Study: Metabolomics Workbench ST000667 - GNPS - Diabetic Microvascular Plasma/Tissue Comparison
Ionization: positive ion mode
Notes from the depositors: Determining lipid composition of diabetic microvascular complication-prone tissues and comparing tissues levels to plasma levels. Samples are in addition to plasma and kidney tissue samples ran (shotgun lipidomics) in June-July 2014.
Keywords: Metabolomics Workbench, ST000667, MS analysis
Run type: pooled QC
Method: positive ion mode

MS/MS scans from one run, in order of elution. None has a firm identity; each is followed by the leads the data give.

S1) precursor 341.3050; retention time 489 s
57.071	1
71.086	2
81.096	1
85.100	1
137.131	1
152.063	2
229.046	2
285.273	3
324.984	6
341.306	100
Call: By mass alone: 85.100 C6H13+, 71.086 C5H11+.

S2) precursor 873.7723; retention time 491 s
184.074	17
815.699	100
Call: Tentative composition C51H106N2O6P+. (p = 0.64).
Peaks: 815.699 C47H96N2O6P+ (C4H10 lost) | 184.074 C5H15NO4P+

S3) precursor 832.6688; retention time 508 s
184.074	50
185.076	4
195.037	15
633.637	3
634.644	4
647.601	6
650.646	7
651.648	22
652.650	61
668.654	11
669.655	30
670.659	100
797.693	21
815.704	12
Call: Likely the lipid PC 39:0 (C47H94NO8P, [M+H]+). This scan alone may not settle the call. (p = 0.76).
Peaks: 669.655 C46H85O2+ (CH10NO6P lost) | 668.654 C42H86NO4+ (C5H9O4P lost) | 651.648 C46H83O+ (CH12NO7P lost) | 650.646 C42H84NO3+ (C5H11O5P lost) | 647.601 C42H79O4+ (C5H16NO4P lost) | 184.074 C5H15NO4P+

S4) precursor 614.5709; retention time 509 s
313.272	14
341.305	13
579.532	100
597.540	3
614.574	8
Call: Composition C37H76NO5+; not identified further. This scan alone may not settle the call.

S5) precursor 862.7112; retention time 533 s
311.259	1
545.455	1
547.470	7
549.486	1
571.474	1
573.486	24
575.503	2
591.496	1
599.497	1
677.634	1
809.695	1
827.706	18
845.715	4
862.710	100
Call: Likely the lipid HexCer 44:1;O2 (C50H97NO8, [M+Na]+). Another ion of the same compound would help confirm this. (p = 0.87).
Peaks: 862.710 precursor | 573.486 C35H66NaO4+ | 571.474 C35H64NaO4+ | 545.455 C33H62NaO4+

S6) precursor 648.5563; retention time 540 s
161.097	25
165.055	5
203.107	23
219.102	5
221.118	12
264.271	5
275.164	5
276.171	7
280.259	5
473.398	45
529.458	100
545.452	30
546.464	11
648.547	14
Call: Tentative composition C40H74NO5+.

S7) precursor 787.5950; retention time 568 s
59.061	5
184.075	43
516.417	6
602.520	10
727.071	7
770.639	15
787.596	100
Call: Tentative composition C43H84N2O8P+.
Peaks: 787.596 precursor | 516.417 C29H59NO4P+ | 184.075 C12H10NO+ | 59.061 C2H7N2+

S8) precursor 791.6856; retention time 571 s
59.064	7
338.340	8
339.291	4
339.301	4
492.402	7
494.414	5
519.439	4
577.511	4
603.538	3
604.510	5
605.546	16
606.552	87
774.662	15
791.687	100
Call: Composition C48H91N2O6+; not identified further. Another ion of the same compound would help confirm this.

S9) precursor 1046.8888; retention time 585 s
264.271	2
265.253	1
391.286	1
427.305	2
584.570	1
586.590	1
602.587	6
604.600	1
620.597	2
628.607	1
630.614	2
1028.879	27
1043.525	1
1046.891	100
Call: Tentative composition C64H120NO9+. Another ion of the same compound would help confirm this.

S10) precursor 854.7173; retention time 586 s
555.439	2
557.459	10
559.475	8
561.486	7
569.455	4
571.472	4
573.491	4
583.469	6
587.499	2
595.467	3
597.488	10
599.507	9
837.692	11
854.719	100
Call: Composition C54H96NO6+; not identified further. (p = 0.98).
Peaks: 854.719 precursor | 599.507 C39H67O4+ | 597.488 C39H65O4+ | 573.491 C37H65O4+ | 571.472 C37H63O4+ | 569.455 C37H61O4+ | 561.486 C36H65O4+ | 559.475 C36H63O4+ | 557.459 C36H61O4+ | 555.439 C36H59O4+

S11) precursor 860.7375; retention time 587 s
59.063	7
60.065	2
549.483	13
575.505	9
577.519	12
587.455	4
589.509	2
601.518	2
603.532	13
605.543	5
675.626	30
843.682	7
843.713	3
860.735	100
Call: Tentative composition C53H98NO7+.
Peaks: 860.735 precursor | 843.713 C53H95O7+ (NH3 lost) | 675.626 C44H83O4+ (C9H15NO3 lost) | 605.543 C38H71NO4+• | 603.532 C39H71O4+ | 601.518 C39H69O4+ | 587.455 C36H61NO5+• | 577.519 C37H69O4+ | 575.505 C37H67O4+

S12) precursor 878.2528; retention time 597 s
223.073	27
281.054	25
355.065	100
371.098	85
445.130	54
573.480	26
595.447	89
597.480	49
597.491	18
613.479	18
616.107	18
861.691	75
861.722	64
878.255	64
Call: Likely siloxane background ion. This scan alone may not settle the call. (p = 0.93)

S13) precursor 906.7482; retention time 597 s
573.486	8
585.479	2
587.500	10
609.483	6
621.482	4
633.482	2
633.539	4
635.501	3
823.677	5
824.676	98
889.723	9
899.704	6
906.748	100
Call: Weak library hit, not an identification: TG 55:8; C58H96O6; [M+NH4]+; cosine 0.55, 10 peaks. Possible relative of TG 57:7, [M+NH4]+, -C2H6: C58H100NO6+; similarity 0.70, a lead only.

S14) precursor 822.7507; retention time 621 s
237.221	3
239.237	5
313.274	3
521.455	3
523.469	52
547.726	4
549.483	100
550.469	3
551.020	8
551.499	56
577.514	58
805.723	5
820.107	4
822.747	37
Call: Composition C51H100NO6+; not identified further. This scan alone may not settle the call.

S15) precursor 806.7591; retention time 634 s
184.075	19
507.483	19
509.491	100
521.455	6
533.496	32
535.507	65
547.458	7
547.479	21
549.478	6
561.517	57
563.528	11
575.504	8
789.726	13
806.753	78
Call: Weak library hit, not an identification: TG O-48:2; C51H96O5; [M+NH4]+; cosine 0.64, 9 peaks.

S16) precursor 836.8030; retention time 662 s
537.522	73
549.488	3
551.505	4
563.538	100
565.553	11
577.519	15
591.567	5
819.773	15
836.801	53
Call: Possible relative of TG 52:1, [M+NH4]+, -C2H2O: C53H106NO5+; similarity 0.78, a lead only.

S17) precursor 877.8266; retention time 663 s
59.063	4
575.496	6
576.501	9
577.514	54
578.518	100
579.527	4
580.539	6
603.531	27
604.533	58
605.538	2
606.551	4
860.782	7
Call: Tentative composition C55H109N2O5+. Another ion of the same compound would help confirm this.

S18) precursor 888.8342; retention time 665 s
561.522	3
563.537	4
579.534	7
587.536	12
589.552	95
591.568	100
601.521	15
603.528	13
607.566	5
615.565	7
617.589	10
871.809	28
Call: Composition C57H110NO5+; not identified further. This scan alone may not settle the call.

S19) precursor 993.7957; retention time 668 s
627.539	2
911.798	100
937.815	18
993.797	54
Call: A weak lead: PC 50:5, C58H106NO8P, [M+NH4]+. (p = 0.64)

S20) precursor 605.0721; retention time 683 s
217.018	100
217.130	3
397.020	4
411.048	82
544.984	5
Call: Tentative formulas, best first: C26H21O17+ 0.12.

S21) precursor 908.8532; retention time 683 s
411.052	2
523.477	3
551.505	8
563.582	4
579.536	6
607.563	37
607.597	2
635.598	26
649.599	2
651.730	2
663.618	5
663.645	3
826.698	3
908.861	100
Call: Tentative composition C57H114NO6+. This scan alone may not settle the call. (p = 0.89).
Peaks: 908.861 precursor | 635.598 C41H79O4+ | 579.536 C37H71O4+ | 551.505 C35H67O4+ | 523.477 C33H63O4+

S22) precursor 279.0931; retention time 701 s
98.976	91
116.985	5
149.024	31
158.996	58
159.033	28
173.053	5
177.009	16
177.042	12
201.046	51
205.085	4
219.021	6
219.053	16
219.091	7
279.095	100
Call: Composition C18H16OP+; not identified further. Some main peaks are unassigned, so the spectrum may be mixed.

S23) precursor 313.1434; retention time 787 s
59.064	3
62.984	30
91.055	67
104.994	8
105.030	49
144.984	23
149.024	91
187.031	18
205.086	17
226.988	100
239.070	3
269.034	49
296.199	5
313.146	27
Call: Likely formula C19H20O4 ([M+H]+, ion C19H21O4+). Some main peaks are unassigned, so the spectrum may be mixed.

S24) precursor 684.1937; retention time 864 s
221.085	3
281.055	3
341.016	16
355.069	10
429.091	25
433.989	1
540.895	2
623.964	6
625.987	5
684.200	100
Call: Likely siloxane background ion. (p = 0.95)

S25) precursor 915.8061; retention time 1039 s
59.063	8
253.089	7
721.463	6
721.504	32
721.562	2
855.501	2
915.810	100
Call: Tentative composition C57H107N2O6+. Another ion of the same compound would help confirm this.

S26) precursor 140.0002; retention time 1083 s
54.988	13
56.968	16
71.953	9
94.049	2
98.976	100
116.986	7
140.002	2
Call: Likely inorganic or metal-containing ion. (p = 0.80)
